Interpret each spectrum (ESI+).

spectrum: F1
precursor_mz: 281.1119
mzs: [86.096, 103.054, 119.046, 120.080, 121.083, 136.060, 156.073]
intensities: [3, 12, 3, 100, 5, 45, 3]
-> [M+H]+ of C13H16N2O5; probably H-phe-asp-oh, NC(Cc1ccccc1)C(=O)NC(CC(=O)O)C(=O)O or a near isomer. Likely class: Carboxylic acids and derivatives. Confidence 0.78. tR 0.5 min.
Assigned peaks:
  m/z 103.054 C8H7+
  m/z 120.080 C8H10N+
  m/z 136.060 C4H10NO4+
Ranked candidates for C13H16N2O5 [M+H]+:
  H-phe-asp-oh, NC(Cc1ccccc1)C(=O)NC(CC(=O)O)C(=O)O (0.78)
  other (0.22)

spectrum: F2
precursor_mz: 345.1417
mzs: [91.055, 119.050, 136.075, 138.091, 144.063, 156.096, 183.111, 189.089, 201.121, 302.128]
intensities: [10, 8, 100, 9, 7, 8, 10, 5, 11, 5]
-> [M+H]+ of C18H20N2O5; a weak lead is Tyr-Tyr, NC(Cc1ccc(O)cc1)C(=O)NC(Cc1ccc(O)cc1)C(=O)O or something close to it. Likely class: Carboxylic acids and derivatives. Confidence 0.65. tR 0.9 min.
Assigned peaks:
  m/z 136.075 C8H10NO+
  m/z 138.091 C8H12NO+
  m/z 183.111 C9H15N2O2+
  m/z 189.089 C12H13O2+
Ranked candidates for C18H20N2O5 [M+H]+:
  Tyr-Tyr, NC(Cc1ccc(O)cc1)C(=O)NC(Cc1ccc(O)cc1)C(=O)O (0.65)
  other (0.35)

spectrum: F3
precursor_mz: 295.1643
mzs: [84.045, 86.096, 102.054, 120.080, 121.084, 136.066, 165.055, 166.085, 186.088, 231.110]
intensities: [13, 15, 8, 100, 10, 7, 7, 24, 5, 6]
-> Likely formula C15H22N2O4 ([M+H]+, ion C15H23N2O4+). Likely class: Carboxylic acids and derivatives. Confidence 0.80. tR 1.0 min.
Assigned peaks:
  m/z 84.045 C4H6NO+
  m/z 86.096 C5H12N+
  m/z 102.054 C4H8NO2+
  m/z 120.080 C8H10N+
  m/z 165.055 C9H9O3+
  m/z 166.085 C9H12NO2+
Ranked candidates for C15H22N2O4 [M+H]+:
  H-Leu-Tyr-OH, CC(C)CC(N)C(=O)NC(Cc1ccc(O)cc1)C(=O)O (0.12)
  Ile-Tyr, CCC(C)C(N)C(=O)NC(Cc1ccc(O)cc1)C(=O)O (0.03)
  other (0.85)

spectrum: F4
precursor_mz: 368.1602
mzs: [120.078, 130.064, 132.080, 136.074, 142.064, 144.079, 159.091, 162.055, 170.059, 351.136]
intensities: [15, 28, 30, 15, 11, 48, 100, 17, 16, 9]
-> [M+H]+ of C20H21N3O4; probably Tryptophyltyrosine, NC(Cc1c[nH]c2ccccc12)C(=O)NC(Cc1ccc(O)cc1)C(=O)O or a near isomer. Likely class: Carboxylic acids and derivatives. Confidence 0.71. tR 2.8 min.
Assigned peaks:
  m/z 130.064 C9H8N+
  m/z 132.080 C9H10N+
  m/z 136.074 C8H10NO+
  m/z 142.064 C10H8N+
  m/z 144.079 C10H10N+
  m/z 159.091 C10H11N2+
  m/z 170.059 C11H8NO+
Ranked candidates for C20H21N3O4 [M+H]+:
  Tryptophyltyrosine, NC(Cc1c[nH]c2ccccc12)C(=O)NC(Cc1ccc(O)cc1)C(=O)O (0.71)
  YW dipeptide, NC(Cc1ccc(O)cc1)C(=O)NC(Cc1c[nH]c2ccccc12)C(=O)O (0.04)
  other (0.25)

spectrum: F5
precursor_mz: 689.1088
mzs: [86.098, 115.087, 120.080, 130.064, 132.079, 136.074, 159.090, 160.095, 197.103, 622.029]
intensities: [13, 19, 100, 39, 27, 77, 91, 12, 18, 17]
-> Low-mass fragments fit 159.090 C10H11N2+, 132.079 C9H10N+, 130.064 C9H8N+, 120.080 C8H10N+. Often a marker: 159.090 (tryptophan immonium), 130.064 (indole methylene), 120.080 (phenylalanine immonium); isomers are possible. tR 3.5 min.

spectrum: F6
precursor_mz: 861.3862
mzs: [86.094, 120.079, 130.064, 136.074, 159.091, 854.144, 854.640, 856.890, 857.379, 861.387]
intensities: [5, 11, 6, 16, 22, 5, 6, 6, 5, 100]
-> Not annotated. tR 3.5 min.

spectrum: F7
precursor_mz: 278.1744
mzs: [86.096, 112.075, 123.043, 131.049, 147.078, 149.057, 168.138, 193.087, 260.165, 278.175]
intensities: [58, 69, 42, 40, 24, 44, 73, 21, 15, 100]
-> [M+H]+ of C16H23NO3, probably O=C(CCCCc1ccc(O)c(O)c1)N1CCCCC1. Confidence 0.75. tR 4.3 min.
Assigned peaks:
  m/z 86.096 C5H12N+ (piece *N1CCCCC1)
  m/z 112.075 C6H10NO+ (piece *C(=O)N1CCCCC1)
  m/z 123.043 C7H7O2+ (piece *Cc1ccc(O)c(O)c1)
  m/z 131.049 C9H7O+
  m/z 168.138 C10H18NO+ (piece *CCCCC(=O)N1CCCCC1)
  m/z 278.175 C16H24NO3+ precursor
Ranked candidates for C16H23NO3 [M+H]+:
  O=C(CCCCc1ccc(O)c(O)c1)N1CCCCC1 (0.75)
  other (0.25)

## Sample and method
Sample origin: Homo sapiens
Acquired on: impact
Run details: clinical group: Crohn's disease; treatment: surgery (ileocolonic resection or colectomy); material: feces
Project: SEED Grants - IBD Fecal
Tags: GNPS, IBD, Fecal, Metabolomics
